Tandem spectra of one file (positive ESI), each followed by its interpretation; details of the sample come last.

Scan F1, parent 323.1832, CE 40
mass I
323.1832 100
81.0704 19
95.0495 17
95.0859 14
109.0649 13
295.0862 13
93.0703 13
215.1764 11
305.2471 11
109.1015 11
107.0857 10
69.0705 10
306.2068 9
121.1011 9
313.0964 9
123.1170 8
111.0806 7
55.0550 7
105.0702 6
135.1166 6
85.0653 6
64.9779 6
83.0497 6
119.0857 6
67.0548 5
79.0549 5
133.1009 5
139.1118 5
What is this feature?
Ion formula probably C16H28NaO5+. This ion alone may not settle the call. The spectrum may be mixed. RT 347 s.
Annotated peaks: 323.1832 = C16H28NaO5+ precursor | 139.1118 = C9H15O+ | 135.1166 = C10H15+ | 133.1009 = C10H13+ | 123.1170 = C9H15+ | 121.1011 = C9H13+ | 119.0857 = C9H11+ | 111.0806 = C7H11O+ | 109.1015 = C8H13+ | 109.0649 = C7H9O+ | 107.0857 = C8H11+ | 105.0702 = C8H9+ | 95.0859 = C7H11+ | 95.0495 = C6H7O+ | 93.0703 = C7H9+ | 85.0653 = C5H9O+ | 83.0497 = C5H7O+ | 81.0704 = C6H9+ | 79.0549 = C6H7+ | 69.0705 = C5H9+ | 67.0548 = C5H7+ | 55.0550 = C4H7+

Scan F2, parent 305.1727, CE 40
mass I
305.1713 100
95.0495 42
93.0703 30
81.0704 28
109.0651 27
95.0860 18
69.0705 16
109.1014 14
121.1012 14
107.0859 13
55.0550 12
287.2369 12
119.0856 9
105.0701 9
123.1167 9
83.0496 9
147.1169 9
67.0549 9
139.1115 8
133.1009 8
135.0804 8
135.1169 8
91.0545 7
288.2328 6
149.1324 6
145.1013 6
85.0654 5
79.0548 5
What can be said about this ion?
Small ions: 149.1324 C11H17+, 147.1169 C11H15+, 135.1169 C10H15+, 133.1009 C10H13+, 123.1167 C9H15+, 121.1012 C9H13+, 119.0856 C9H11+, 109.1014 C8H13+, 109.0651 C7H9O+, 107.0859 C8H11+, 105.0701 C8H9+, 95.0860 C7H11+, 95.0495 C6H7O+, 93.0703 C7H9+, 91.0545 C7H7+, 85.0654 C5H9O+, 83.0496 C5H7O+, 81.0704 C6H9+, 79.0548 C6H7+, 69.0705 C5H9+, 67.0549 C5H7+, 55.0550 C4H7+. Tentative formulas, best first: C16H26NaO4+ (95% of fragment height). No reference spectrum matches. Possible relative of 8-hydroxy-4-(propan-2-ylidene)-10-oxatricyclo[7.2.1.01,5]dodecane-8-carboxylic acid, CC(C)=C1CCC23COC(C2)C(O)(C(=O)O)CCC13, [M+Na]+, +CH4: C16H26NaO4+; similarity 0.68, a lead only. The spectrum may be mixed. RT 348 s.

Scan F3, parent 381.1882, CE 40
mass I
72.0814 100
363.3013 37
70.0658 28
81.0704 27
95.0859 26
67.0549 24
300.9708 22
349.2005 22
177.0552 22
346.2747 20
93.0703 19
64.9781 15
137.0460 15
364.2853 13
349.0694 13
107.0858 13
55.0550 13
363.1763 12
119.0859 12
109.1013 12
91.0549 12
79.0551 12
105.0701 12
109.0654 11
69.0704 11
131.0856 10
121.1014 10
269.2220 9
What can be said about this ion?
Small ions: 137.0460 C5H5N4O+, 131.0856 C10H11+, 121.1014 C9H13+, 119.0859 C9H11+, 109.1013 C8H13+, 109.0654 C7H9O+, 107.0858 C8H11+, 105.0701 C8H9+, 95.0859 C7H11+, 93.0703 C7H9+, 91.0549 C7H7+, 81.0704 C6H9+, 79.0551 C6H7+, 72.0814 C4H10N+, 70.0658 C4H8N+, 69.0704 C5H9+, 67.0549 C5H7+, 55.0550 C4H7+. Formula: undetermined. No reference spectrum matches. The spectrum may be mixed. RT 348 s.

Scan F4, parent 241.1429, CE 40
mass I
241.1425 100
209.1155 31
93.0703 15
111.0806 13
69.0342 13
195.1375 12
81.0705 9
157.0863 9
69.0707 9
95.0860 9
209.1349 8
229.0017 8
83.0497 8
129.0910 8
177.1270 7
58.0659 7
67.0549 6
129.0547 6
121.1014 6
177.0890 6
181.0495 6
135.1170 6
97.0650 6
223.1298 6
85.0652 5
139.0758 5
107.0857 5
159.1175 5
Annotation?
Precursor loses CH2O2 to 195.1375. Small ions: 157.0863 C8H13O3+, 135.1170 C10H15+, 129.0547 C6H9O3+, 121.1014 C9H13+, 111.0806 C7H11O+, 107.0857 C8H11+, 97.0650 C6H9O+, 95.0860 C7H11+, 93.0703 C7H9+, 85.0652 C5H9O+, 83.0497 C5H7O+, 81.0705 C6H9+, 69.0707 C5H9+, 69.0342 C4H5O+, 67.0549 C5H7+, 58.0659 C3H8N+. Formula: undetermined. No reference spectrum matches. The spectrum may be mixed. RT 347 s.

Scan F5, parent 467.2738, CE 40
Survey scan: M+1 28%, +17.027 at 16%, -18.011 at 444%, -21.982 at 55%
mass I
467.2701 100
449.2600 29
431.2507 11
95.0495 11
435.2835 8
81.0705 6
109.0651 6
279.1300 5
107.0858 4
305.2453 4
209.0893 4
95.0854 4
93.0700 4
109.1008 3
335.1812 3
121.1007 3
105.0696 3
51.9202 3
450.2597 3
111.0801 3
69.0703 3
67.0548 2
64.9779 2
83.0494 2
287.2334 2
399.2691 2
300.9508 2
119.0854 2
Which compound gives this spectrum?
Small ions: 119.0854 C9H11+, 109.1008 C8H13+, 109.0651 C7H9O+, 107.0858 C8H11+, 105.0696 C8H9+, 95.0854 C7H11+, 95.0495 C6H7O+, 93.0700 C7H9+, 83.0494 C5H7O+, 81.0705 C6H9+, 69.0703 C5H9+, 67.0548 C5H7+. Formula: undetermined. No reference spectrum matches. RT 348 s.

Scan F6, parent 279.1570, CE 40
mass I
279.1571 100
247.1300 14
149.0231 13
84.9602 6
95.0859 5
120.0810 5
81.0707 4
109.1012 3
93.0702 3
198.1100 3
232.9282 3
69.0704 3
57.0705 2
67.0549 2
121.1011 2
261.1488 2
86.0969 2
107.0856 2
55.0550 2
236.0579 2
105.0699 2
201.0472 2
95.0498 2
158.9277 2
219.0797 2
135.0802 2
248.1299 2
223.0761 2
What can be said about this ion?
Small ions: 121.1011 C9H13+, 120.0810 C8H10N+, 109.1012 C8H13+, 107.0856 C8H11+, 95.0859 C7H11+, 95.0498 C6H7O+, 93.0702 C7H9+, 86.0969 C5H12N+, 81.0707 C6H9+, 69.0704 C5H9+, 67.0549 C5H7+, 57.0705 C4H9+, 55.0550 C4H7+. Formula: undetermined. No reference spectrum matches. The spectrum may be mixed. RT 348 s.

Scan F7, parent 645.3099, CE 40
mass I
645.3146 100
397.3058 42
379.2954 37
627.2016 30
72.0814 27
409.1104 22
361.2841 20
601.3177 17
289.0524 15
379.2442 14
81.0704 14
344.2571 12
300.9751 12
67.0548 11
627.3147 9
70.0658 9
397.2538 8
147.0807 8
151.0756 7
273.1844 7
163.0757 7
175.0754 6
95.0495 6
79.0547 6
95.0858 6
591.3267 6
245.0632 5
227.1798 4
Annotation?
Small ions: 95.0858 C7H11+, 95.0495 C6H7O+, 81.0704 C6H9+, 79.0547 C6H7+, 72.0814 C4H10N+, 70.0658 C4H8N+, 67.0548 C5H7+. Formula: undetermined. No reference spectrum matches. The spectrum may be mixed. RT 348 s.

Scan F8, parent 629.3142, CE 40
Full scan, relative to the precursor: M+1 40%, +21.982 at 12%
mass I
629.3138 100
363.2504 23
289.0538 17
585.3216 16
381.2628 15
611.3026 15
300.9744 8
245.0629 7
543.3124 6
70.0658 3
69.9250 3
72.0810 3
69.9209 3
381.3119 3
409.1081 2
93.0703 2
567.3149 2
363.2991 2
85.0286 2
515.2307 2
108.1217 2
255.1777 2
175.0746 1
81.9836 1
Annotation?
Small ions: 93.0703 C7H9+, 85.0286 C4H5O2+, 72.0810 C4H10N+, 70.0658 C4H8N+. Formula: undetermined. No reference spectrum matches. RT 348 s.

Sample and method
Organism or sample type: Triticum aestivum
MS platform: Thermo Q Exactive HF-X Orbitrap
This injection: strain: Zhoumai 22; extract: 80% methanol; method: positive polarity, C18; material: grain; chromatography: Reversed phase; Thermo Hypersil GOLD C18 (100 x 2.1mm, 1.9um); sample source: wheat grains
Title: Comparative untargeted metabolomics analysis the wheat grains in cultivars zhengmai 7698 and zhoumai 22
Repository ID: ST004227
